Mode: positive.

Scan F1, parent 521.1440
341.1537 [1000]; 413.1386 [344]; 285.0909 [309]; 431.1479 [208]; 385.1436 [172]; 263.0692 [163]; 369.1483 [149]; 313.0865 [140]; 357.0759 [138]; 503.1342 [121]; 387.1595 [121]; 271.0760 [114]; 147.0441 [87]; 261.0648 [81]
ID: Ion formula probably C28H25O10+. (p = 0.83). It comes off at 5.0 min.
Peak assignments: 147.0441 C9H7O2+; 271.0760 C19H11O2+; 285.0909 C20H13O2+; 313.0865 C21H13O3+; 341.1537 C24H21O2+; 357.0759 C22H13O5+; 369.1483 C25H21O3+; 385.1436 C25H21O4+; 387.1595 C25H23O4+; 413.1386 C26H21O5+; 503.1342 C28H23O9+ loss of H2O

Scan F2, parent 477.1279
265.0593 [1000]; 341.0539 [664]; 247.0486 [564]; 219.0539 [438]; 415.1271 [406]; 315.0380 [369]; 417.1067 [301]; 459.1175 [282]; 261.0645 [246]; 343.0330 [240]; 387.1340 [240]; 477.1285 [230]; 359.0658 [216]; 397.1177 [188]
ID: Neutral losses: H2O to 459.1175, C2H4O2 to 417.1067. It comes off at 5.0 min.

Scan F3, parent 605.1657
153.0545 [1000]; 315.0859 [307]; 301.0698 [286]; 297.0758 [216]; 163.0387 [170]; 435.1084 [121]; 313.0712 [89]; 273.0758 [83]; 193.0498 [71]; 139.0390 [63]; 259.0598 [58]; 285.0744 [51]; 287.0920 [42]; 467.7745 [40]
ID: Likely formula C32H28O12 ([M+H]+, ion C32H29O12+). (p = 0.88). It comes off at 5.3 min.
Peak assignments: 139.0390 C7H7O3+; 153.0545 C8H9O3+; 163.0387 C9H7O3+; 193.0498 C10H9O4+; 259.0598 C14H11O5+; 273.0758 C15H13O5+; 287.0920 C16H15O5+; 297.0758 C17H13O5+; 313.0712 C17H13O6+; 315.0859 C17H15O6+; 435.1084 C24H19O8+

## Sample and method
Sample origin: Vaccinium macrocarpon
Instrument: Orbitrap Fusion
Setting: botanical garden, adult live plants
Material: flower
Dataset: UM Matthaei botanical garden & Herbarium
